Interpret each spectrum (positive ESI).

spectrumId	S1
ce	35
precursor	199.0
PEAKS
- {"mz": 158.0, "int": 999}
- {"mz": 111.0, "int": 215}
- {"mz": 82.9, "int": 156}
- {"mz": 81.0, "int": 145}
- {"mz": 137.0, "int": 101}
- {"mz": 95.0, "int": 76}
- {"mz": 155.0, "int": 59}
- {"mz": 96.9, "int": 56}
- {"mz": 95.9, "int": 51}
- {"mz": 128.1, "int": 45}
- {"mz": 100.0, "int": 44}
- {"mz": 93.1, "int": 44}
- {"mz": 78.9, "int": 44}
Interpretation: Reads as inorganic or metal-containing ion. Retention 40.0 min.

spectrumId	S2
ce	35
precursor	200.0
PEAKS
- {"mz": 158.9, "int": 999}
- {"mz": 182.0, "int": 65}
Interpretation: Reads as inorganic or metal-containing ion. Retention 40.1 min.

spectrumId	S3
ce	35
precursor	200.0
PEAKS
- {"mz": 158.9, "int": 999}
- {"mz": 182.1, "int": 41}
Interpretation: Reads as inorganic or metal-containing ion. Retention 40.1 min.

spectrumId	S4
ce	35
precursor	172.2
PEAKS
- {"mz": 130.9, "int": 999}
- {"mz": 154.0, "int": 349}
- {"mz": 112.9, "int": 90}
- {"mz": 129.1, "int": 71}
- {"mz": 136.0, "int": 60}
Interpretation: Ion formula probably C10H22NO+. Retention 40.4 min.

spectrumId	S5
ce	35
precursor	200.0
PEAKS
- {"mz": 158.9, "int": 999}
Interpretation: Reads as inorganic or metal-containing ion. Retention 40.5 min.

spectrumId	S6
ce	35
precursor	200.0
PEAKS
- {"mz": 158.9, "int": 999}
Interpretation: Reads as inorganic or metal-containing ion. Retention 40.5 min.

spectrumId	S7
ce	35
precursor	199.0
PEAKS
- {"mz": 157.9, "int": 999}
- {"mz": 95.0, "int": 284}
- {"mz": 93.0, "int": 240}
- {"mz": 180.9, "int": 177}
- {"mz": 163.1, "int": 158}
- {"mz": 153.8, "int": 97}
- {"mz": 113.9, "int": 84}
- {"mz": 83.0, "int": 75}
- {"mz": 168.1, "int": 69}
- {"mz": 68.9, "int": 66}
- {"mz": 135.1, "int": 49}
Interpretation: Reads as inorganic or metal-containing ion. Retention 40.9 min.

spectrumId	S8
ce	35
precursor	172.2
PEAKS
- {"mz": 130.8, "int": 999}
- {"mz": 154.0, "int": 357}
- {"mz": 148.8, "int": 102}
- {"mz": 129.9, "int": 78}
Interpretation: Ion formula probably C10H22NO+. Retention 41.1 min.

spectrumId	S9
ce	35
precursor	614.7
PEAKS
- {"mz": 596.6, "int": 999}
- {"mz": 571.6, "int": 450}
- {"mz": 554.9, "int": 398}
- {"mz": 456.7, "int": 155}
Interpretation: Reads as inorganic or metal-containing ion. Retention 41.5 min.

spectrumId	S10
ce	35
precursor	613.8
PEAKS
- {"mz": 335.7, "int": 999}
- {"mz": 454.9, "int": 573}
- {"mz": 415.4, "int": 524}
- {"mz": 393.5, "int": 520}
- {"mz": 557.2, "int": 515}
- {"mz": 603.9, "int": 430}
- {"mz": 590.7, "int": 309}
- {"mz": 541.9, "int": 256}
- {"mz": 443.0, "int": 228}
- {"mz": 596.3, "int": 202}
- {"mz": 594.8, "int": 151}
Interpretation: Reads as inorganic or metal-containing ion. The spectrum may be mixed. Retention 41.7 min.

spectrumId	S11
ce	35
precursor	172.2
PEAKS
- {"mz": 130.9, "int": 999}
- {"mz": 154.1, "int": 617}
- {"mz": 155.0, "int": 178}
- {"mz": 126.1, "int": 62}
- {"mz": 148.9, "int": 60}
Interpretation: Ion formula probably C10H22NO+. Retention 41.7 min.

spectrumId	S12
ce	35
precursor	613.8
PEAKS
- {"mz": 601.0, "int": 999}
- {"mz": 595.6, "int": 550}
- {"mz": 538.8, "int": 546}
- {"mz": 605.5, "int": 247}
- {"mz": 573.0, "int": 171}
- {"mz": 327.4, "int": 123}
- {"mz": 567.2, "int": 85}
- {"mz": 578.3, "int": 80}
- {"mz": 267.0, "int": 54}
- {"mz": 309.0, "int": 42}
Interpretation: Reads as inorganic or metal-containing ion. Retention 42.3 min.

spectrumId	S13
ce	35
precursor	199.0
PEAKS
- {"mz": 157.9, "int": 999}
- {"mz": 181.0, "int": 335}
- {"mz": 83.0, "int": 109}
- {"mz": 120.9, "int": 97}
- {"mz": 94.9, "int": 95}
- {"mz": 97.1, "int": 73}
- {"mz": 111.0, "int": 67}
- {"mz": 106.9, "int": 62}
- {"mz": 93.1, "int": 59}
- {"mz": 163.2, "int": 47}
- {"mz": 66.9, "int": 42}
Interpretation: Reads as inorganic or metal-containing ion. Retention 43.0 min.

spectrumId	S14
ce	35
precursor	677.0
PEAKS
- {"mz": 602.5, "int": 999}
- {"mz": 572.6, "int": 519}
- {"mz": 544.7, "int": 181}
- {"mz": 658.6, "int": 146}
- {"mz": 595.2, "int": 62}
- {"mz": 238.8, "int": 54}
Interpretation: Reads as inorganic or metal-containing ion. Retention 43.0 min.

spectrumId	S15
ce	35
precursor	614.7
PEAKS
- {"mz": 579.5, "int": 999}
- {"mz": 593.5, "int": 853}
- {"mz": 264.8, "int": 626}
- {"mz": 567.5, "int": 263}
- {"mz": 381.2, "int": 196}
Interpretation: Reads as inorganic or metal-containing ion. Retention 43.0 min.

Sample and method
MS platform: LTQ-FT (Thermo Fisher Scientific)
Run details: blank injection
Dataset: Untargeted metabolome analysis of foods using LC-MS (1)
